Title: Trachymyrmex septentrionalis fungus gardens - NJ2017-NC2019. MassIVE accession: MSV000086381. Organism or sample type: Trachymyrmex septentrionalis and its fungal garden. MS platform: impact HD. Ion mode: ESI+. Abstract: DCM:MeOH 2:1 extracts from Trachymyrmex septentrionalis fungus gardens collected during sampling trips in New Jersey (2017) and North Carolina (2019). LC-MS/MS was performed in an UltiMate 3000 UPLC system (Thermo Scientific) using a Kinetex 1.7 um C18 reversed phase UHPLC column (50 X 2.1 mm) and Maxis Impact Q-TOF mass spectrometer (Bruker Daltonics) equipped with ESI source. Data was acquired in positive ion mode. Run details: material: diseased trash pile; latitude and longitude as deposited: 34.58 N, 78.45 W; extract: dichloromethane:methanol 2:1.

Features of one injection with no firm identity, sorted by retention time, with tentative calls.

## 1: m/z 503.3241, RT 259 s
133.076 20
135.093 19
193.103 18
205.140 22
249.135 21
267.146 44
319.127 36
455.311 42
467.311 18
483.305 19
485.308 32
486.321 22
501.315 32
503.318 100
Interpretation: Small ions: 133.076 C8H9N2+.

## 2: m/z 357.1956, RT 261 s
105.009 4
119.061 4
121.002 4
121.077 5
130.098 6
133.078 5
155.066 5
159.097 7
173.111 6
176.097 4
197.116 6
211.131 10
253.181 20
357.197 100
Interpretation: Small ions: 119.061 C7H7N2+.

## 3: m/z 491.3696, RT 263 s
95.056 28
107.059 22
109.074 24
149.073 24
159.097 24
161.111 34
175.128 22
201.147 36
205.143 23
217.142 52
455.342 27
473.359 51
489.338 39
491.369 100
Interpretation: Mass differences fit H2O to 473.359.

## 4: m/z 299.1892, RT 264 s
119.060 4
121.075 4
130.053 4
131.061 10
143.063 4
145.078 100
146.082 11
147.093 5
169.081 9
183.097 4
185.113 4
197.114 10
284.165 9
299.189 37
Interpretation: Candidate ion formulas, none certain: C16H28ClN2O+ 0.15.

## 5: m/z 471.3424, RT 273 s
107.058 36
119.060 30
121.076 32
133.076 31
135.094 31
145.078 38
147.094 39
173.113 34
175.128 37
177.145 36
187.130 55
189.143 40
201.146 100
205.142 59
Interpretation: Small ions: 133.076 C8H9N2+, 121.076 C7H9N2+.

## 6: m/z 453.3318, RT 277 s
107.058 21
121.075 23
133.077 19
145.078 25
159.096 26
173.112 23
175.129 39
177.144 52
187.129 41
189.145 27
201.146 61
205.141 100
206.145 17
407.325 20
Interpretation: Mass differences fit CH2O2 to 407.325.

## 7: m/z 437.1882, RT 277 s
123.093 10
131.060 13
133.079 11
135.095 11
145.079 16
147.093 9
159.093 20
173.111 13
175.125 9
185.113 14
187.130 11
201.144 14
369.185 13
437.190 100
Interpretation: Small ions: 131.060 C8H7N2+.

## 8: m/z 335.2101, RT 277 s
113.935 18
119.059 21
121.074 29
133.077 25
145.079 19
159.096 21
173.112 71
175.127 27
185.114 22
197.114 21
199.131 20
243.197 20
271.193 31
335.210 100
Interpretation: Mass differences fit CH2O2 + H2O to 271.193.

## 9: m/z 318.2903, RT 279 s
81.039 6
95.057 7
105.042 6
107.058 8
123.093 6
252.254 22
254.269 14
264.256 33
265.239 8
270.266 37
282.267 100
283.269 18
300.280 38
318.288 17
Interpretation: Mass differences fit H2O to 300.280.

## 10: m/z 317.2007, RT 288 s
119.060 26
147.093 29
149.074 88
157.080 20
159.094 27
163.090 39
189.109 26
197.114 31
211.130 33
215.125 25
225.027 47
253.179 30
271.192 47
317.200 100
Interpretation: No confident match or formula.

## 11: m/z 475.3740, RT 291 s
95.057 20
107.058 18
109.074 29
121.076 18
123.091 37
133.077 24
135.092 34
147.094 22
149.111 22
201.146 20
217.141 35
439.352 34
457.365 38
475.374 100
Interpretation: Mass differences fit 2 H2O to 439.352. Small ions: 123.091 C7H11N2+, 121.076 C7H9N2+.

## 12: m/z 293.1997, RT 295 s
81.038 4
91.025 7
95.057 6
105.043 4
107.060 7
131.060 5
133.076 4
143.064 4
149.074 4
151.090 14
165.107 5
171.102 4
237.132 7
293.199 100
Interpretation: Small ions: 133.076 C8H9N2+, 131.060 C8H7N2+.

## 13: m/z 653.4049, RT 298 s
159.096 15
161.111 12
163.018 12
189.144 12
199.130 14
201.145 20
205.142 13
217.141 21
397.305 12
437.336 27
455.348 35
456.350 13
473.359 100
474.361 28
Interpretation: No confident match or formula.

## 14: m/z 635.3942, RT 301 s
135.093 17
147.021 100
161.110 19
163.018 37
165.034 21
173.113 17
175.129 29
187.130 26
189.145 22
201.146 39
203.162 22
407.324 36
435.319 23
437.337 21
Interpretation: Unassigned.

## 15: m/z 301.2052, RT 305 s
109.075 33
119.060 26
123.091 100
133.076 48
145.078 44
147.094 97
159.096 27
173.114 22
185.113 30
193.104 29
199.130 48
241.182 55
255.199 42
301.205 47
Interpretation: Mass differences fit CH2O2 to 255.199. Small ions: 123.091 C7H11N2+.

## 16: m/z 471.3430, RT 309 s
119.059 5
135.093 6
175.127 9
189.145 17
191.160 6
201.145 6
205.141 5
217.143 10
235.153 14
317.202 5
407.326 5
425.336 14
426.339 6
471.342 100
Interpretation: Mass differences fit CH2O2 to 425.336, CH2O2 + H2O to 407.326.

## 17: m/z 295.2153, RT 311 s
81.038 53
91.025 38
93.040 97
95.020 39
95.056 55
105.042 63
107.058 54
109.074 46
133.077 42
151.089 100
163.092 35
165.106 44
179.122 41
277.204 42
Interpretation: Mass differences fit H2O to 277.204.

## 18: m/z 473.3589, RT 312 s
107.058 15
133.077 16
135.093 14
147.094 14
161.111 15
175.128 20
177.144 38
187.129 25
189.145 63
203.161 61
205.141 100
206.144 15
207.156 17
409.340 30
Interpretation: No annotation.

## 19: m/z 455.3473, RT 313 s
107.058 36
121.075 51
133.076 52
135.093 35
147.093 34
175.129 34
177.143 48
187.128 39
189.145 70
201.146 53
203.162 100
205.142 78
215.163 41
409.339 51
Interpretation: Small ions: 133.076 C8H9N2+.

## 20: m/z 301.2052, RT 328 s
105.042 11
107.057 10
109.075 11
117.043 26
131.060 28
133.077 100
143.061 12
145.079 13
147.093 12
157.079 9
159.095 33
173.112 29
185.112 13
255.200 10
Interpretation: No annotation.

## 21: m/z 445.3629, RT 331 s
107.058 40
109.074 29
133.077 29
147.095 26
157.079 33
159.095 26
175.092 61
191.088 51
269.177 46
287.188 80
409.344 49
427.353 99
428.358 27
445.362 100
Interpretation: Mass differences fit H2O to 427.353.

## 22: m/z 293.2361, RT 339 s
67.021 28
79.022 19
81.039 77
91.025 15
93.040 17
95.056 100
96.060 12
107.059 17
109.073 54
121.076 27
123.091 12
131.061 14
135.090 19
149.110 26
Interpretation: Unknown.

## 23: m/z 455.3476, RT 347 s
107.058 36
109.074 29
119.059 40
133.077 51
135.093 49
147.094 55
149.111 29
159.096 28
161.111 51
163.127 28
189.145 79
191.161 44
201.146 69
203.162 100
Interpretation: Not annotated.

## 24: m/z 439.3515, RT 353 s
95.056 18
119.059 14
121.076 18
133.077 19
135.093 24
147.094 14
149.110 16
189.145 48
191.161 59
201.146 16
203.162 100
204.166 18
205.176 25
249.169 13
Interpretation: Small ions: 121.076 C7H9N2+.

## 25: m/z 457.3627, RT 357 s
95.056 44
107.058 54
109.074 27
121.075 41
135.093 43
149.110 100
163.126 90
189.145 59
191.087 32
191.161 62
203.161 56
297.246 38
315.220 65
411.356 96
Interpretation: Mass differences fit CH2O2 to 411.356.

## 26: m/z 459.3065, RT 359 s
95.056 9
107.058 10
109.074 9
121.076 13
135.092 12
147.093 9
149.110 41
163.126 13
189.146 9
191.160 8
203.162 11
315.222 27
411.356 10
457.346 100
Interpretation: Small ions: 121.076 C7H9N2+.

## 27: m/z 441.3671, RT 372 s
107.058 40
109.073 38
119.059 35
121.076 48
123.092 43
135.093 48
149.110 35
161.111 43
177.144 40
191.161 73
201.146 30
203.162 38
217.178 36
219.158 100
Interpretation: Small ions: 123.092 C7H11N2+, 121.076 C7H9N2+.

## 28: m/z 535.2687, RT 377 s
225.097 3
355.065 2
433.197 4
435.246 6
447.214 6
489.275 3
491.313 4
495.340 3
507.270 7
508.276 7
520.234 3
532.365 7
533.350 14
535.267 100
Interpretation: Ion formula probably C30H40NaO7+. A better scan would help confirm this.

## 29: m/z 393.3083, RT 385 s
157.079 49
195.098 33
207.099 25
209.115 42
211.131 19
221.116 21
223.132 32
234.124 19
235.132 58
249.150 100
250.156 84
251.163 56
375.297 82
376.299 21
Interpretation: Mass differences fit H2O to 375.297.
